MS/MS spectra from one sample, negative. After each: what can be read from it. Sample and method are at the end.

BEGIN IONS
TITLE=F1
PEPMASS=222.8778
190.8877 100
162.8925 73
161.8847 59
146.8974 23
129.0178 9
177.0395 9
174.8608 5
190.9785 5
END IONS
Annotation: Reads as inorganic or metal-containing ion. tR 10.2 min. CE 21.5.

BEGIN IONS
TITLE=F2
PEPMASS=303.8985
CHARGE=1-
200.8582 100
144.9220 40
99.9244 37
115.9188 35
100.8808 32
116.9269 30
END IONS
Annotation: Reads as inorganic or metal-containing ion. tR 10.1 min. CE 21.5.

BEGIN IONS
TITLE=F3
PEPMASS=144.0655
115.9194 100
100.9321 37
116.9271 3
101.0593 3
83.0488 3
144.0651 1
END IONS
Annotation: Reads as inorganic or metal-containing ion. tR 10.2 min. CE 21.5.

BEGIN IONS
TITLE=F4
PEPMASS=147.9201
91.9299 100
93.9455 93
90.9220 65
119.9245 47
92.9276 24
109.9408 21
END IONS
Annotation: Reads as inorganic or metal-containing ion. tR 10.1 min. CE 21.5.

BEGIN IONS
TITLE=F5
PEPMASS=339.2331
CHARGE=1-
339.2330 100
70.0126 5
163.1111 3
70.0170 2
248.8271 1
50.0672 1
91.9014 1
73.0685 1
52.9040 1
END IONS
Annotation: Composition C23H31O2-; not identified further. A better scan would help confirm this. tR 10.1 min. CE 21.5.

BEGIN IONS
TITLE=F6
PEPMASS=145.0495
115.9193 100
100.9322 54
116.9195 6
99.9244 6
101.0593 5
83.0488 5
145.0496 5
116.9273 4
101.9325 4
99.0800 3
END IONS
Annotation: Reads as inorganic or metal-containing ion. The spectrum may be mixed. tR 10.1 min. CE 21.5.

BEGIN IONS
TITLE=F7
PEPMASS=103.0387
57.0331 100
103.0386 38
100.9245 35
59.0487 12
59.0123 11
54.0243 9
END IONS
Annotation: Mass differences fit CH2O2 to 57.0331. No confident formula. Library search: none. The spectrum may be mixed. tR 10.1 min. CE 21.5.

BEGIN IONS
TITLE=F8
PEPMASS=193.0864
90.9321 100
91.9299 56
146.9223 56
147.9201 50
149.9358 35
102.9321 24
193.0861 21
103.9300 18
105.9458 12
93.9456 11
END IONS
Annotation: Reads as inorganic or metal-containing ion. The spectrum may be mixed. tR 10.1 min. CE 21.5.

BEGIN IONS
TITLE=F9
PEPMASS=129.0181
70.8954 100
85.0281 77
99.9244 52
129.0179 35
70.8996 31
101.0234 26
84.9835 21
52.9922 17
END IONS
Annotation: Reads as inorganic or metal-containing ion. A better scan would help confirm this. The spectrum may be mixed. tR 10.1 min. CE 21.5.

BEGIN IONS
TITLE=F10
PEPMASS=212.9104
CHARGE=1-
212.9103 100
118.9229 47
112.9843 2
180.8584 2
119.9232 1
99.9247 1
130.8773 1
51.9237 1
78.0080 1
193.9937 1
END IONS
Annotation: Reads as inorganic or metal-containing ion. tR 10.1 min. CE 21.5.

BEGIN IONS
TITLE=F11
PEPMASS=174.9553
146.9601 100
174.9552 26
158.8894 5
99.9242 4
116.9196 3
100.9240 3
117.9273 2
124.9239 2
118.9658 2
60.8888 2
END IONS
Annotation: Reads as inorganic or metal-containing ion. tR 10.1 min. CE 21.5.

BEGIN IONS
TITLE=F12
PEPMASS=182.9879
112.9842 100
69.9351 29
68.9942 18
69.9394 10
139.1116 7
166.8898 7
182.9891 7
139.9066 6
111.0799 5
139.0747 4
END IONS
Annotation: Reads as inorganic or metal-containing ion. tR 10.1 min. CE 21.5.

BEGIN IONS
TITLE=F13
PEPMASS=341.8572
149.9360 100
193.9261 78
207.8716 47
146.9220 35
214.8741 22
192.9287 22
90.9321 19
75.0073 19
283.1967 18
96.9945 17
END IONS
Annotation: Reads as inorganic or metal-containing ion. tR 10.1 min. CE 21.5.

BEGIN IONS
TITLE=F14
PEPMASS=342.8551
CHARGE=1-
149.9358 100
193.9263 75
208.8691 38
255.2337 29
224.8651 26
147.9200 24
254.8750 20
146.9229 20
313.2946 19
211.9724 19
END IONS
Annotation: Reads as inorganic or metal-containing ion. tR 10.1 min. CE 21.5.

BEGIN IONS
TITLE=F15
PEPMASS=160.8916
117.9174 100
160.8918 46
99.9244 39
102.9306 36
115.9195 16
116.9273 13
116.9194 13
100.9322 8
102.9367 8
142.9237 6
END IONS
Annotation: Reads as inorganic or metal-containing ion. The spectrum may be mixed. tR 10.2 min. CE 21.5.

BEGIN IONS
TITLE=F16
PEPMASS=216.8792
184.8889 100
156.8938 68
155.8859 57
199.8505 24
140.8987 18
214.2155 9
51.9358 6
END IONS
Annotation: Reads as inorganic or metal-containing ion. tR 10.1 min. CE 21.5.

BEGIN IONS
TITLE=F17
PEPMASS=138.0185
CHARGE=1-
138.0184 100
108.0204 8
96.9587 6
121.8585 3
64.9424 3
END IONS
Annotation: Reads as inorganic or metal-containing ion. tR 10.2 min. CE 21.5.

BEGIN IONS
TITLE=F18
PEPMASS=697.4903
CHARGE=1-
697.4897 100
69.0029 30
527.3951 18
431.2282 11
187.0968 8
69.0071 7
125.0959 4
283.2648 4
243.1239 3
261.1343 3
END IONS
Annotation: Composition C39H69O10-; not identified further. Likely class: Glycerolipids. tR 10.1 min. CE 21.5.
Peaks:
m/z 187.0968 C9H15O4-
m/z 243.1239 C12H19O5-
m/z 261.1343 C12H21O6-
m/z 283.2648 C18H35O2-
m/z 431.2282 C21H35O9-
m/z 527.3951 C30H55O7-
m/z 697.4897 C39H69O10- precursor

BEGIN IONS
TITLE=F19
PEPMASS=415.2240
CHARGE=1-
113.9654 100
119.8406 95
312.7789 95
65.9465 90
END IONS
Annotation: Tentative composition C23H31N2O5-. Another ion of the same compound would help confirm this. Much of the strong signal is not assigned to this ion. tR 10.1 min. CE 21.5.

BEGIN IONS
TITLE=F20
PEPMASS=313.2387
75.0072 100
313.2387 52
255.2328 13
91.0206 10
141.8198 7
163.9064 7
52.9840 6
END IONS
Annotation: Likely formula C18H34O4 ([M-H]-, ion C18H33O4-). Much of the strong signal is not assigned to this ion. tR 10.1 min. CE 21.5.

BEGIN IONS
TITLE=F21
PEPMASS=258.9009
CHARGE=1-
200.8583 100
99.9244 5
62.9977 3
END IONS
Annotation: Reads as inorganic or metal-containing ion. A better scan would help confirm this. tR 10.1 min. CE 21.5.

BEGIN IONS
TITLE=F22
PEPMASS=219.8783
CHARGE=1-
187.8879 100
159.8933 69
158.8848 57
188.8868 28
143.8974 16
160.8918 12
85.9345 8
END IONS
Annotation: Reads as inorganic or metal-containing ion. tR 10.2 min. CE 21.5.

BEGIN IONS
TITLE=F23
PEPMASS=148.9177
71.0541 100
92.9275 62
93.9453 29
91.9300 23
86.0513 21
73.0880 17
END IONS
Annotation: Reads as inorganic or metal-containing ion. tR 10.2 min. CE 21.5.

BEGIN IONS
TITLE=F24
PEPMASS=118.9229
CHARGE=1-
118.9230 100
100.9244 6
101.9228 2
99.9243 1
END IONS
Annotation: Reads as inorganic or metal-containing ion. tR 10.2 min. CE 21.5.

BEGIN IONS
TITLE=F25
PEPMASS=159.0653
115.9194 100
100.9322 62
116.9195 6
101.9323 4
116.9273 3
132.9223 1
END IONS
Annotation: Reads as inorganic or metal-containing ion. The spectrum may be mixed. tR 10.2 min. CE 21.5.

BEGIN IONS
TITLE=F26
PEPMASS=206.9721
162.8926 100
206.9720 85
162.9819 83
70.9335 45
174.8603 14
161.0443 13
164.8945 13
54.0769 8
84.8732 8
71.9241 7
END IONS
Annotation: Reads as inorganic or metal-containing ion. The spectrum may be mixed. tR 10.2 min. CE 21.5.

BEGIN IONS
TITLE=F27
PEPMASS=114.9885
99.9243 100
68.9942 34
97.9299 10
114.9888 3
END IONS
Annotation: Reads as inorganic or metal-containing ion. A better scan would help confirm this. The spectrum may be mixed. tR 10.2 min. CE 21.5.

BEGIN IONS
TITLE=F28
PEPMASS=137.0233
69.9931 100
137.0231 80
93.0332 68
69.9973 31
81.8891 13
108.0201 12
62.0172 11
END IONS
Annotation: Reads as inorganic or metal-containing ion. A better scan would help confirm this. tR 10.1 min. CE 21.5.

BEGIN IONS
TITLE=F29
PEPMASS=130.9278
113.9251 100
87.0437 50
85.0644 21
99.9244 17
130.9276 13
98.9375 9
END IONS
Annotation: Reads as inorganic or metal-containing ion. The spectrum may be mixed. tR 10.1 min. CE 21.5.

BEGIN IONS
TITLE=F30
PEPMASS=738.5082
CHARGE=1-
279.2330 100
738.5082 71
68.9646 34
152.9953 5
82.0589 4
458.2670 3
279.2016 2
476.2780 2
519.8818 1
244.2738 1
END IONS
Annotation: Likely formula C41H74NO8P ([M-H]-, ion C41H73NO8P-). Likely class: Glycerophospholipids. tR 10.2 min. CE 21.5.
Peaks:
m/z 152.9953 C3H6O5P-
m/z 279.2330 C18H31O2-
m/z 738.5082 C41H73NO8P- precursor
Possible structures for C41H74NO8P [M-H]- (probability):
LNAPE 18:2/N-18:2, CCCCCC=CCC=CCCCCCCCC(=O)NCCOP(=O)(O)OCC(O)COC(=O)CCCCCCCC=CCC=CCCCCC, p=0.30
not listed, p=0.70

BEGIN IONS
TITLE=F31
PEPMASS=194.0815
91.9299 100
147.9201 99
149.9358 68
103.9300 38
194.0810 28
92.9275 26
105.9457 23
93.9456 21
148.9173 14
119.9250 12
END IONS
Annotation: Reads as inorganic or metal-containing ion. The spectrum may be mixed. tR 10.1 min. CE 21.5.

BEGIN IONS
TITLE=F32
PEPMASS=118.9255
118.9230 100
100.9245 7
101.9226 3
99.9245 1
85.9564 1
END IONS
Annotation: Reads as inorganic or metal-containing ion. The spectrum may be mixed. tR 10.1 min. CE 21.5.

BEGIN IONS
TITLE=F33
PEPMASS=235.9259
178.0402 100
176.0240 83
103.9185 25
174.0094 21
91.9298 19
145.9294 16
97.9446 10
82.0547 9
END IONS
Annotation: Reads as inorganic or metal-containing ion. A better scan would help confirm this. tR 10.2 min. CE 21.5.

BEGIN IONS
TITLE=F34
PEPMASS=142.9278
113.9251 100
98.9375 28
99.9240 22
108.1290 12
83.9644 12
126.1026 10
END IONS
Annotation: Reads as inorganic or metal-containing ion. tR 10.2 min. CE 21.5.

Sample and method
Organism or sample type: Solanum lycopersicum
Mass spectrometer: Thermo Q Exactive Plus Orbitrap
Study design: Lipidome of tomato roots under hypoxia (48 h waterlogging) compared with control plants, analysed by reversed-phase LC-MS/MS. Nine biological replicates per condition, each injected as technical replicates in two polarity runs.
Method: C30 reversed phase, negative mode
Treatment: hypoxia (48 h waterlogging)
Material: roots
Strain: Moneymaker
Extract: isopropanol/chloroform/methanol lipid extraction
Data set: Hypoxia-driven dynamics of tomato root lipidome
